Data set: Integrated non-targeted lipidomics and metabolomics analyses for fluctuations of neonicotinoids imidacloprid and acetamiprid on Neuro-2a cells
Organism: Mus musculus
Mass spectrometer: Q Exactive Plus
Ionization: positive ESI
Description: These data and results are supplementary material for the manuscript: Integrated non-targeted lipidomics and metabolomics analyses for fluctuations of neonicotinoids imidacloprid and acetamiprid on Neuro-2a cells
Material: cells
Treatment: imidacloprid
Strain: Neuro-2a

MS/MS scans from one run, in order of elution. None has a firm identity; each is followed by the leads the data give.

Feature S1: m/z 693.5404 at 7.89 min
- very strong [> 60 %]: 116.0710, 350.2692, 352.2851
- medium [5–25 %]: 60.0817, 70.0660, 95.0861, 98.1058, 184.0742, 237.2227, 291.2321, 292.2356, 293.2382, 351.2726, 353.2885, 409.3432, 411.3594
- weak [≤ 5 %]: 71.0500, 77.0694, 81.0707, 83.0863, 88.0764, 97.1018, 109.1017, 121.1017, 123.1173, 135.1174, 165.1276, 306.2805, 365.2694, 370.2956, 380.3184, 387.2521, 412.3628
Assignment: Low-mass fragments fit 116.0710 C5H10NO2+, 95.0861 C7H11+, 70.0660 C4H8N+, 60.0817 C3H10N+. Commonly read as 70.0660 (proline immonium), though other structures fit.

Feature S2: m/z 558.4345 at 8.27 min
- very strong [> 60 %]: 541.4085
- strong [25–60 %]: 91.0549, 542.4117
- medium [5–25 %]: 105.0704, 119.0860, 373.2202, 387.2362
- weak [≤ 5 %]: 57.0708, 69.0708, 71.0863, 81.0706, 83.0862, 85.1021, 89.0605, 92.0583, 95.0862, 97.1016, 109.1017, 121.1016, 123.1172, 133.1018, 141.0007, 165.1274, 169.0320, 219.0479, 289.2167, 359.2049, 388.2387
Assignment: Tentative composition C35H60NO2S+.
Assigned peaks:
541.4085 C35H57O2S+ (NH3 lost)
387.2362 C24H35O2S+
373.2202 C23H33O2S+
169.0320 C8H9O2S+
119.0860 C9H11+
105.0704 C8H9+
95.0862 C7H11+
91.0549 C7H7+
71.0863 C5H11+
57.0708 C4H9+
Structure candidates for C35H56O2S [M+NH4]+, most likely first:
17% CCCCCCCCCCCCc1ccc(S(=O)(=O)c2ccc(CCCCCCCCCCC)cc2)cc1 (in silico)
83% none of these

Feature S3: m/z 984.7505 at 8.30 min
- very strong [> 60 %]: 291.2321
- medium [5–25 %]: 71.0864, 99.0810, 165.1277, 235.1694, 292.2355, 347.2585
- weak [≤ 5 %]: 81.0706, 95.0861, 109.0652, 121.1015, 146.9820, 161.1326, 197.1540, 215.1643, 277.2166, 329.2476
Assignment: Low-mass fragments fit 99.0810 C6H11O+, 71.0864 C5H11+.

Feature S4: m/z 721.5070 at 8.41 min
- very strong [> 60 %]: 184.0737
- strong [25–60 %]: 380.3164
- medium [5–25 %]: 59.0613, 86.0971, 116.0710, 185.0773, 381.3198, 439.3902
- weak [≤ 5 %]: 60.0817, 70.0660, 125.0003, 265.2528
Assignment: Low-mass fragments fit 116.0710 C5H10NO2+, 86.0971 C5H12N+, 59.0613 C2H7N2+.

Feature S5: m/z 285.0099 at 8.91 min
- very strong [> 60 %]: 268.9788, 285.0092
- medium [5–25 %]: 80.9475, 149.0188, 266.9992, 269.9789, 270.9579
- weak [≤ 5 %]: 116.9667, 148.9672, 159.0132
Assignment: Candidate ion formulas, none certain: C11H10ClN2O3S+ (score 0.09, explains 43%).

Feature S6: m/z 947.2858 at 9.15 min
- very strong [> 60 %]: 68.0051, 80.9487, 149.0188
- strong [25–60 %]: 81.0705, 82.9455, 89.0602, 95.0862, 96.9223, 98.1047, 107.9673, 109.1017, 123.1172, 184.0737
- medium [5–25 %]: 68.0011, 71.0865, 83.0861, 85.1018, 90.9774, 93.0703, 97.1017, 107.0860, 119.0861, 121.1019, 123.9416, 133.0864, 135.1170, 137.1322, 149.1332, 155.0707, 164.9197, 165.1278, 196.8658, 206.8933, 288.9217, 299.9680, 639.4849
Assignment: Low-mass fragments fit 149.1332 C11H17+, 135.1170 C10H15+, 133.0864 C6H13O3+, 121.1019 C9H13+, 119.0861 C9H11+, 109.1017 C8H13+, 107.0860 C8H11+, 97.1017 C7H13+, 95.0862 C7H11+, 93.0703 C7H9+, 89.0602 C4H9O2+, 85.1018 C6H13+, 83.0861 C6H11+, 81.0705 C6H9+, 71.0865 C5H11+. Commonly read as 133.0864 (polyethylene glycol unit), 89.0602 (polyethylene glycol unit), though other structures fit.

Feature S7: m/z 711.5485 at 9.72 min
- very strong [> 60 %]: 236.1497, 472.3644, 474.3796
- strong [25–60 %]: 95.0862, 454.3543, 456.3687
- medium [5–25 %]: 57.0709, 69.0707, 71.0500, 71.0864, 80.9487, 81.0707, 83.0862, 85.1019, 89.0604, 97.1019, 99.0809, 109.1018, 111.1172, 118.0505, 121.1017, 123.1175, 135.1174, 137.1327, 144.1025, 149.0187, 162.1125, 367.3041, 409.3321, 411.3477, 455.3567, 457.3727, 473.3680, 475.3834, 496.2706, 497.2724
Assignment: Low-mass fragments fit 144.1025 C7H14NO2+, 137.1327 C10H17+, 135.1174 C10H15+, 121.1017 C9H13+, 118.0505 C4H8NO3+, 111.1172 C8H15+, 109.1018 C8H13+, 99.0809 C6H11O+, 97.1019 C7H13+, 95.0862 C7H11+, 89.0604 C4H9O2+, 85.1019 C6H13+, 83.0862 C6H11+, 81.0707 C6H9+, 71.0864 C5H11+, 71.0500 C4H7O+, 69.0707 C5H9+, 57.0709 C4H9+.

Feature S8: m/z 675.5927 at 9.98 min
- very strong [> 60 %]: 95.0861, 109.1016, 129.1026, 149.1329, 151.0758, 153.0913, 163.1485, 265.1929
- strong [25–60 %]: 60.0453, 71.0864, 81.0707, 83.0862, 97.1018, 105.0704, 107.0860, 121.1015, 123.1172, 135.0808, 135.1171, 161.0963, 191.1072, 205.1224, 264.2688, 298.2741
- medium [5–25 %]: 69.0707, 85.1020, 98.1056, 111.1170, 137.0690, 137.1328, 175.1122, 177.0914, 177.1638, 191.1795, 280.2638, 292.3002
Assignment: Low-mass fragments fit 163.1485 C12H19+, 149.1329 C11H17+, 137.1328 C10H17+, 135.1171 C10H15+, 121.1015 C9H13+, 111.1170 C8H15+, 109.1016 C8H13+, 107.0860 C8H11+, 105.0704 C8H9+, 97.1018 C7H13+, 95.0861 C7H11+, 85.1020 C6H13+, 83.0862 C6H11+, 81.0707 C6H9+, 71.0864 C5H11+, 69.0707 C5H9+, 60.0453 C2H6NO+.
